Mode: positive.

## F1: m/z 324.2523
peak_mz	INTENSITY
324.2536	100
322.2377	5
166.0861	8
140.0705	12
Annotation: Best ion formula, uncertain: C19H34NO3+. RT = 14.0 min.
Fragment ions: 140.0705 = C7H10NO2+ (C12H24O lost); 166.0861 = C9H12NO2+ (C10H22O lost); 324.2536 = C19H34NO3+ precursor

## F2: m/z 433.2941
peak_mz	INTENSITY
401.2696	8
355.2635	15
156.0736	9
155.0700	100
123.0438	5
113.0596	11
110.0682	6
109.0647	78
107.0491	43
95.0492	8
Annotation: Ion C26H41O5+, likely [M+H]+ of C26H40O5; structure open. RT = 14.1 min.
Fragment ions: 95.0492 = C6H7O+; 107.0491 = C7H7O+; 109.0647 = C7H9O+; 113.0596 = C6H9O2+; 123.0438 = C7H7O2+; 155.0700 = C8H11O3+
Ranked candidates for C26H40O5 [M+H]+: 13% Plakortolide M, CC1(CCCCCCCCCCCCc2ccc(O)cc2)CC2(C)OC(=O)CC2OO1; 87% not listed

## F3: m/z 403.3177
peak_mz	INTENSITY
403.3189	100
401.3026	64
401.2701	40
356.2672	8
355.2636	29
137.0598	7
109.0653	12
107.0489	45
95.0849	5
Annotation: Low-mass fragments fit 137.0598 C8H9O2+, 107.0489 C7H7O+, 95.0849 C7H11+. No formula scored well. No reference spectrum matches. RT = 14.1 min

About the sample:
Sample origin: Discodermia (sponge)
Extract: dichloromethane-methanol (1:1)
Method: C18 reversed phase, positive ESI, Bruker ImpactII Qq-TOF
Setting: Solomon Islands
Material: frozen sponge tissue
Study: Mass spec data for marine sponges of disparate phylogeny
